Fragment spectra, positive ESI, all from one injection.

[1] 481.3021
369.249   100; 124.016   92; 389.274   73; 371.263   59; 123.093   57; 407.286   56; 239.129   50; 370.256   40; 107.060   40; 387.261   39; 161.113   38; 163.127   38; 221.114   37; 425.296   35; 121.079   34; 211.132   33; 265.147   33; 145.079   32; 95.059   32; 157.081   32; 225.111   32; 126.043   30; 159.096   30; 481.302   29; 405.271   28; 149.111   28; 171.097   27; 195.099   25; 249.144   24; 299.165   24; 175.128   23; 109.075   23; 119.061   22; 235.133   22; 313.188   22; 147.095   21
Small ions: 109.075 C6H9N2+, 107.060 C6H7N2+. It comes off at 3.6 min.

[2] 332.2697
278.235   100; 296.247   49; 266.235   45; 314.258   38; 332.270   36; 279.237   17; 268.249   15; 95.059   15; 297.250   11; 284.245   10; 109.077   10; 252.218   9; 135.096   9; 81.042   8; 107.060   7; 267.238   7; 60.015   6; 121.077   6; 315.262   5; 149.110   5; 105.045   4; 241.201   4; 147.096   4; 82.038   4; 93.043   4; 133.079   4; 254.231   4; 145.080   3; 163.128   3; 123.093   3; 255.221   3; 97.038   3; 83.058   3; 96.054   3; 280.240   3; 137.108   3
Precursor loses H2O to 314.258, 2 H2O to 296.247. Small ions: 107.060 C6H7N2+. It comes off at 3.7 min.

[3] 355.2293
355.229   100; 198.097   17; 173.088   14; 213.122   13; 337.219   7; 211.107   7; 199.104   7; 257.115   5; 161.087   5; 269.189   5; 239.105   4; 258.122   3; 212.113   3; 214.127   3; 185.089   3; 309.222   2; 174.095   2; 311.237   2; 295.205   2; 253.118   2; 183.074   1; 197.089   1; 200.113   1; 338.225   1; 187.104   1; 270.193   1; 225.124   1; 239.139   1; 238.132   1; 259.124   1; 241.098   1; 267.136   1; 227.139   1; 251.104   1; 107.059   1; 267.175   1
Precursor loses H2O to 337.219, CH2O2 to 309.222. It comes off at 3.8 min.

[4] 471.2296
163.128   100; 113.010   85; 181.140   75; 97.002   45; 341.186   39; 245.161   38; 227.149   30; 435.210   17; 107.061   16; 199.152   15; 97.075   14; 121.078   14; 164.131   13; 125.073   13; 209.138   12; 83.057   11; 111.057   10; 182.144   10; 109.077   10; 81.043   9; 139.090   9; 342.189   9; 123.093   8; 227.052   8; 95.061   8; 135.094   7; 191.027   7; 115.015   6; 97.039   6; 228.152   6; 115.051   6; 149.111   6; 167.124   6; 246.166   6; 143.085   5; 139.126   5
Small ions: 143.085 C11H11+, 107.061 C6H7N2+, 97.075 C5H9N2+, 97.039 C4H5N2O+, 95.061 C5H7N2+. It comes off at 3.8 min.

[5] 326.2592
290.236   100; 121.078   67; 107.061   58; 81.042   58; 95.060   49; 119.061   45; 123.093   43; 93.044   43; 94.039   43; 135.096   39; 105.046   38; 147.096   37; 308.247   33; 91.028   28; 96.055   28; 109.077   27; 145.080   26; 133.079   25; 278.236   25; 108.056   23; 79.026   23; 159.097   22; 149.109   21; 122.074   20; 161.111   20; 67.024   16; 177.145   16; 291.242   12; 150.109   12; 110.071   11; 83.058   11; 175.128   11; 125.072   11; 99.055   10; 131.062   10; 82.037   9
Precursor loses H2O to 308.247. Small ions: 110.071 C5H8N3+, 107.061 C6H7N2+, 99.055 C4H7N2O+, 95.060 C5H7N2+, 93.044 C5H5N2+. It comes off at 3.9 min.

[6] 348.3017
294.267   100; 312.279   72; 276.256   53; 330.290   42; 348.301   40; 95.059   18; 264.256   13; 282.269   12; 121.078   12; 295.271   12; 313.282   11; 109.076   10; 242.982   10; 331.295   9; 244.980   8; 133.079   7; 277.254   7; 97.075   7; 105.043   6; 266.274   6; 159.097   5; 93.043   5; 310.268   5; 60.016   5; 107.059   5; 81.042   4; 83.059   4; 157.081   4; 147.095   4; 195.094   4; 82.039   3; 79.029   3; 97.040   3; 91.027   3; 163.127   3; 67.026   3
Likely formula C21H37N3O ([M+H]+, ion C21H38N3O+). It comes off at 3.9 min.
Peaks: 97.075: C5H9N2+ | 109.076: C6H9N2+ | 276.256: C18H32N2+• | 330.290: C21H36N3+ | 348.301: precursor

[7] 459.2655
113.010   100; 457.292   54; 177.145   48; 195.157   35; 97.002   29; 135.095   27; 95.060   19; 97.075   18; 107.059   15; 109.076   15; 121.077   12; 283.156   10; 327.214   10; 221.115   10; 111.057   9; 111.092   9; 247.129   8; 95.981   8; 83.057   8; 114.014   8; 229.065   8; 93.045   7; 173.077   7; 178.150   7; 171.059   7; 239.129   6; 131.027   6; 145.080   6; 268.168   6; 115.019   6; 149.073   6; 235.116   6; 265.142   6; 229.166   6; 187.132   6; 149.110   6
Small ions: 111.092 C6H11N2+, 109.076 C6H9N2+, 97.075 C5H9N2+, 95.060 C5H7N2+, 93.045 C5H5N2+. It comes off at 3.9 min.

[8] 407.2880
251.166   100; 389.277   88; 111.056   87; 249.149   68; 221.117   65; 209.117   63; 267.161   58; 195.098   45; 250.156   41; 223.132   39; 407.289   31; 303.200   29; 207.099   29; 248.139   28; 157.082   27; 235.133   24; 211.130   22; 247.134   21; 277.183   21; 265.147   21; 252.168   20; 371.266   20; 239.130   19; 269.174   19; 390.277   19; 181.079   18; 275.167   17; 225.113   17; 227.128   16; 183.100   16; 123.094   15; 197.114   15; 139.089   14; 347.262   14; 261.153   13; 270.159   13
Precursor loses H2O to 389.277, 2 H2O to 371.266. Small ions: 111.056 C5H7N2O+. It comes off at 3.9 min.

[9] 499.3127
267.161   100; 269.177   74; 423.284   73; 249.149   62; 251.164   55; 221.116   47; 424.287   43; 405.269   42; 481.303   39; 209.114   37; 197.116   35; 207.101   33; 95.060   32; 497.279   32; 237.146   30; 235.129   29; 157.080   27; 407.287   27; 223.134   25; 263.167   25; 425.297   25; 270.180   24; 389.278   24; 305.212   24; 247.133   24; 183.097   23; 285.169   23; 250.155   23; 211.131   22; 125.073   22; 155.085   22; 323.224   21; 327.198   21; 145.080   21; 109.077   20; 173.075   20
Candidate ion formulas, none certain: C24H43N4O7+ 0.18. Precursor loses H2O to 481.303. Small ions: 155.085 C12H11+, 109.077 C6H9N2+, 95.060 C5H7N2+. It comes off at 4.0 min.

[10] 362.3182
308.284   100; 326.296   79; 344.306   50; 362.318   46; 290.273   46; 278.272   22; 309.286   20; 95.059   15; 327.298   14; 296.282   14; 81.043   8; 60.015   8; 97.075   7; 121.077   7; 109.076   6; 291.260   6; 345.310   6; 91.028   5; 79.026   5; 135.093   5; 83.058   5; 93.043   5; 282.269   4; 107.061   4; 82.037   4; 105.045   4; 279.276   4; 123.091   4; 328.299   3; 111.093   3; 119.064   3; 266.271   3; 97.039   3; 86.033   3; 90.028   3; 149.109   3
Precursor loses H2O to 344.306, 2 H2O to 326.296. Small ions: 109.076 C6H9N2+, 97.075 C5H9N2+. It comes off at 4.0 min.

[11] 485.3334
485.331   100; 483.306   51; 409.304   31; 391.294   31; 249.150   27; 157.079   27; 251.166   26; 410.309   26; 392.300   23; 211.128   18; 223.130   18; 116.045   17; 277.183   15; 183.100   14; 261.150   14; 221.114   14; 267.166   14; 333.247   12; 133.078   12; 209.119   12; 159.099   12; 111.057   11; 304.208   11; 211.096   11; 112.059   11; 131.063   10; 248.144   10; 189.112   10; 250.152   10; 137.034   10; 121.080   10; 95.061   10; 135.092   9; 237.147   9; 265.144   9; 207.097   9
Small ions: 95.061 C5H7N2+. It comes off at 4.1 min.

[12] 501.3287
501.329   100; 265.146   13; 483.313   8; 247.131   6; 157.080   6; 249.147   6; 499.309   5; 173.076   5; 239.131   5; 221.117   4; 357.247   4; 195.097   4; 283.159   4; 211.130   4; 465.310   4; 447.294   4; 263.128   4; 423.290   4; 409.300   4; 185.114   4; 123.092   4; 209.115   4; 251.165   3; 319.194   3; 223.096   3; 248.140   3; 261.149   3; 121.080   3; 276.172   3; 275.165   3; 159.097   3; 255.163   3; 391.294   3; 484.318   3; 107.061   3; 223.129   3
Precursor loses 3 H2O to 447.294. Small ions: 123.092 C7H11N2+, 107.061 C6H7N2+. It comes off at 4.2 min.

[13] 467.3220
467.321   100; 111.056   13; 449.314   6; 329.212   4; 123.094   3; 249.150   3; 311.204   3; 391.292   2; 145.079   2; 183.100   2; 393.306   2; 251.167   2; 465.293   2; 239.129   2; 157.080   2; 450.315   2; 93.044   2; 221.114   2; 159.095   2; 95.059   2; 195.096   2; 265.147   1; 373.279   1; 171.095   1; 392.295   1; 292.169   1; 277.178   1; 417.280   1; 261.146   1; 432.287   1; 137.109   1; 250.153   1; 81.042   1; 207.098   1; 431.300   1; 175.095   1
Small ions: 111.056 C5H7N2O+, 93.044 C5H5N2+. It comes off at 4.5 min.

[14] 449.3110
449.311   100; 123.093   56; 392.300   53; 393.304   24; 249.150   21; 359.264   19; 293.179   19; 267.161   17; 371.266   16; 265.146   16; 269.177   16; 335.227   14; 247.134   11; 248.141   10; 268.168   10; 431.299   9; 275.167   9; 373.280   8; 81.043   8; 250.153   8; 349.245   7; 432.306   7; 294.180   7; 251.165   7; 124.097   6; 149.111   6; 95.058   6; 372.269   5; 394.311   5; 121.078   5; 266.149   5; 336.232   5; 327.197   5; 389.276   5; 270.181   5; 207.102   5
Precursor loses H2O to 431.299. It comes off at 4.6 min.

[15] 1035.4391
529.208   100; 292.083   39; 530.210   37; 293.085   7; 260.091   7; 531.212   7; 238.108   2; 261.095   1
Tentative composition C64H60N4NaO8+. Much of the strong signal is not assigned to this ion. It comes off at 4.9 min.

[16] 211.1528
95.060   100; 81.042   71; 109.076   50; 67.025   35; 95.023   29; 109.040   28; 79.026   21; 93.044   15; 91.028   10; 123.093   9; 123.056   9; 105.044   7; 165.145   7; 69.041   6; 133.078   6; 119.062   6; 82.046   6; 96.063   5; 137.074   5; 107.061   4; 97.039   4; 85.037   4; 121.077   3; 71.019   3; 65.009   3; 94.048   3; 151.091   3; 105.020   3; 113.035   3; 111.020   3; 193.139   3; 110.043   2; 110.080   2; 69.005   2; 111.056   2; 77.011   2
Small ions: 95.060 C5H7N2+, 95.023 C4H3N2O+. It comes off at 5.0 min.

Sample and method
Species: Battarrea phalloides
Mass spectrometer: impact HD
Sample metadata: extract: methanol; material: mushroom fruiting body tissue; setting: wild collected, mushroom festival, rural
Data set: Mount Pisgah Mushrooms 2019 Samples
